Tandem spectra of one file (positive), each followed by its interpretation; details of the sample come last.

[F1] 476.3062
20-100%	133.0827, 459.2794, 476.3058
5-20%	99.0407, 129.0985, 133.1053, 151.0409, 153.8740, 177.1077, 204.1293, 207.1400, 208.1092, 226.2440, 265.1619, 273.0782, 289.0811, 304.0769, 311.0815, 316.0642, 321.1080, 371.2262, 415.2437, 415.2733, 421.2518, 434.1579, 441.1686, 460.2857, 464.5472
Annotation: Tentative composition C20H46NO11+. Another ion of the same compound would help confirm this. RT = 2.7 min.
Peak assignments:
- 207.1400 C13H19O2+
- 371.2262 C16H35O9+
- 459.2794 C20H43O11+ (NH3 lost)
- 476.3058 C20H46NO11+ (precursor)

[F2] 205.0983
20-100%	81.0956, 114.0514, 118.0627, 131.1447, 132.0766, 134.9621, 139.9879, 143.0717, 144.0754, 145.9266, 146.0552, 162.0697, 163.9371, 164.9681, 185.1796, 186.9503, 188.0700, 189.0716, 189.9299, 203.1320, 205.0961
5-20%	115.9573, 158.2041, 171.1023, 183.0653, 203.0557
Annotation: Tentative composition C11H13N2O2+. Some main peaks are unassigned, so the spectrum may be mixed. RT = 0.6 min

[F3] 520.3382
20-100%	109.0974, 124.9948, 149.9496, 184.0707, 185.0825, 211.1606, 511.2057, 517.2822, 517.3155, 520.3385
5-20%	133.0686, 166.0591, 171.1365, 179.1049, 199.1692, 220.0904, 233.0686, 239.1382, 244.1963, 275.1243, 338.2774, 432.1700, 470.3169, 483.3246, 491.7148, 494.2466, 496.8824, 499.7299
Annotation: Tentative composition C26H51NO7P+. This scan alone may not settle the call. RT = 5.7 min

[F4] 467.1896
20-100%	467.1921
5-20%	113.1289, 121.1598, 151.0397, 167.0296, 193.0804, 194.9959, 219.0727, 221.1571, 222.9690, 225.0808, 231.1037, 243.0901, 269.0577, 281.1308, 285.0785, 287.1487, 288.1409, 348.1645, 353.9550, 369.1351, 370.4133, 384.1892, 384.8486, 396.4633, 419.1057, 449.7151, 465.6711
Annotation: Tentative composition C21H32NaO10+. Another ion of the same compound would help confirm this. RT = 2.5 min

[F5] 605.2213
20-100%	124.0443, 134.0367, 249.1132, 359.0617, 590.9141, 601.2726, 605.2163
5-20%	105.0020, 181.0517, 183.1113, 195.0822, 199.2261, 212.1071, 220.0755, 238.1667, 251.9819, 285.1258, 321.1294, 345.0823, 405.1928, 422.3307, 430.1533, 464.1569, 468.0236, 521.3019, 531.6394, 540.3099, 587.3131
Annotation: Tentative composition C28H38NaO13+. This scan alone may not settle the call. RT = 2.8 min

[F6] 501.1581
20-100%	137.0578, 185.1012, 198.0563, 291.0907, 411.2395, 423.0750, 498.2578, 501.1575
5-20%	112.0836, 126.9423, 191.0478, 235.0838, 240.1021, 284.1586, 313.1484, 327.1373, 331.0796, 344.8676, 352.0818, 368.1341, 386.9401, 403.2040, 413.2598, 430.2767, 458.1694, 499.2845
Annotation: Tentative composition C20H30NaO13+. Another ion of the same compound would help confirm this. RT = 2.0 min

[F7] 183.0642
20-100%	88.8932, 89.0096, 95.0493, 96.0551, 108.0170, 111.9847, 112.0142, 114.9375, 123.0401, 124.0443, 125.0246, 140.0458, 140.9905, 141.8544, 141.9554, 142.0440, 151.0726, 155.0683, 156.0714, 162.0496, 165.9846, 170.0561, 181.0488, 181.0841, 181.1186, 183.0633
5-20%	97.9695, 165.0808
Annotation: Tentative composition C9H11O4+. This scan alone may not settle the call. Some main peaks are unassigned, so the spectrum may be mixed. RT = 2.7 min

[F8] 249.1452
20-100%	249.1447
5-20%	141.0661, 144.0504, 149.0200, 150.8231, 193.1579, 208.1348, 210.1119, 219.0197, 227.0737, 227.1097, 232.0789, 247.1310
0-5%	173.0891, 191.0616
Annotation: Tentative composition C13H22NaO3+. Another ion of the same compound would help confirm this. RT = 3.6 min

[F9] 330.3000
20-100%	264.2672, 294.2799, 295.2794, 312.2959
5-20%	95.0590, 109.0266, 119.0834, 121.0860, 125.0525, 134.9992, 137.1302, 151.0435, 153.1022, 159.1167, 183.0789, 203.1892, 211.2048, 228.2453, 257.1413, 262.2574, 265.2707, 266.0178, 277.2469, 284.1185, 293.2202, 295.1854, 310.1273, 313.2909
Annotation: Tentative composition C19H40NO3+. RT = 5.2 min.
Peak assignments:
- 121.0860 C5H13O3+
- 159.1167 C12H15+
- 211.2048 C14H27O+
- 264.2672 C18H34N+ (CH6O3 lost)
- 294.2799 C19H36NO+ (2 H2O lost)

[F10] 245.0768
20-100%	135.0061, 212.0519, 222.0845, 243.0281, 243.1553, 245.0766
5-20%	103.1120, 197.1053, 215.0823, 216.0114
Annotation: Tentative composition C12H14NaO4+. Another ion of the same compound would help confirm this. RT = 4.8 min

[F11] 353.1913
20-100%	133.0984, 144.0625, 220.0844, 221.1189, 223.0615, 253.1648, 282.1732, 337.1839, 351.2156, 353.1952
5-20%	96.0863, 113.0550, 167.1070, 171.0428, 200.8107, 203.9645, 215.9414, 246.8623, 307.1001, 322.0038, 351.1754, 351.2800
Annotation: Tentative composition C17H30NaO6+. Another ion of the same compound would help confirm this. RT = 4.8 min

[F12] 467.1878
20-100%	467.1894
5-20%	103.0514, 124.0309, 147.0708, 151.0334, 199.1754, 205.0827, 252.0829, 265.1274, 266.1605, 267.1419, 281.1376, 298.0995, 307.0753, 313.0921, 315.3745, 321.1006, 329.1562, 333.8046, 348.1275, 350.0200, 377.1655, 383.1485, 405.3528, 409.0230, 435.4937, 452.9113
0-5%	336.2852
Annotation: Tentative composition C21H32NaO10+. Another ion of the same compound would help confirm this. RT = 2.5 min

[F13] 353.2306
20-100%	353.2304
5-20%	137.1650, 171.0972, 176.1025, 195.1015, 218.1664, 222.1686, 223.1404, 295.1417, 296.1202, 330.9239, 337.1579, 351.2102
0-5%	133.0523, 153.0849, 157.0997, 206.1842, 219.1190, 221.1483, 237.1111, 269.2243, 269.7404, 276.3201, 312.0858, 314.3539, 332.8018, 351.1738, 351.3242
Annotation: Tentative composition C20H33O5+. This scan alone may not settle the call. RT = 4.2 min

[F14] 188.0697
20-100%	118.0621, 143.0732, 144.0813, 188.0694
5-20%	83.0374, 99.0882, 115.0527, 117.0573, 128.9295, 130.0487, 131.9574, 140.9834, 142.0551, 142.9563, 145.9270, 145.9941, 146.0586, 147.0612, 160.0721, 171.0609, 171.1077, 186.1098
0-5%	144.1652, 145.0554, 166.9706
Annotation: Ion formula C11H10NO2+; adduct and structure open. RT = 0.7 min

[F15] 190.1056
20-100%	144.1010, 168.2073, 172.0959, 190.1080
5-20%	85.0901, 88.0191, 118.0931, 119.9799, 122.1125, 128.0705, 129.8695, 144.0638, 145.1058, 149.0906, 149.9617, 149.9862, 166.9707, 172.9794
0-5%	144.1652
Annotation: Tentative composition C8H16NO4+. RT = 2.1 min.
Peak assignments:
- 128.0705 C6H10NO2+ (C2H6O2 lost)
- 144.1010 C7H14NO2+ (CH2O2 lost)
- 172.0959 C8H14NO3+ (H2O lost)
- 190.1080 C8H16NO4+ (precursor)

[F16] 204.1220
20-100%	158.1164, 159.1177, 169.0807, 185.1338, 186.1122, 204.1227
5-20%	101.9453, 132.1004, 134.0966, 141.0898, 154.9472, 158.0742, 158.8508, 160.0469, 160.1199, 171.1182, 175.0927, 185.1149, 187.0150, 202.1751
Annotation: Tentative composition C9H18NO4+. This scan alone may not settle the call. Some main peaks are unassigned, so the spectrum may be mixed. RT = 2.7 min

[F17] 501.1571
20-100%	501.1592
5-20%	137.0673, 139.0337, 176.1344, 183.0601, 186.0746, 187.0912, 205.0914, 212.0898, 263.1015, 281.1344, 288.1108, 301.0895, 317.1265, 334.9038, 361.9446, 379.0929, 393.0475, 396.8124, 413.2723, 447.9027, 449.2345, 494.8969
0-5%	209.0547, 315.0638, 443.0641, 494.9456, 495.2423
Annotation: Tentative composition C20H30NaO13+. Another ion of the same compound would help confirm this. RT = 2.1 min

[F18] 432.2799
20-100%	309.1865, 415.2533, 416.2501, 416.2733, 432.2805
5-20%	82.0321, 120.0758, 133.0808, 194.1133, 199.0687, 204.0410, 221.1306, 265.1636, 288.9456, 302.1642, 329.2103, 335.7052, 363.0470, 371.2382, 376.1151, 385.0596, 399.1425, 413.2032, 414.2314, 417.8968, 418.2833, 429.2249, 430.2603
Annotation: Ion formula C18H42NO10+; adduct and structure open. This scan alone may not settle the call. Some main peaks are unassigned, so the spectrum may be mixed. RT = 2.6 min

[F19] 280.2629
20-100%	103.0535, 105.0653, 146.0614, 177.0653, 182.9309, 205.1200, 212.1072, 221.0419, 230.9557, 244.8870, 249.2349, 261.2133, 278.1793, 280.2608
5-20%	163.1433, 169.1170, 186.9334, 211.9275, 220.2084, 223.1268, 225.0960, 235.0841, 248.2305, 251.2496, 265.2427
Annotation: Tentative composition C18H34NO+. Another ion of the same compound would help confirm this. Some main peaks are unassigned, so the spectrum may be mixed. RT = 4.9 min

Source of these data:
Source: Homo sapiens
Acquired on: maXis
Study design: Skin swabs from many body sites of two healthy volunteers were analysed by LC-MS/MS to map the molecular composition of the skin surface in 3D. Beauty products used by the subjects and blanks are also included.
Extract: ethanol-water (1:1)
Method: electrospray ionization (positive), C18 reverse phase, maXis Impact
Material: skin swab
Clinical group: healthy
Title: 3D molecular analysis of skin surface -man -Woman. MS/MS Data
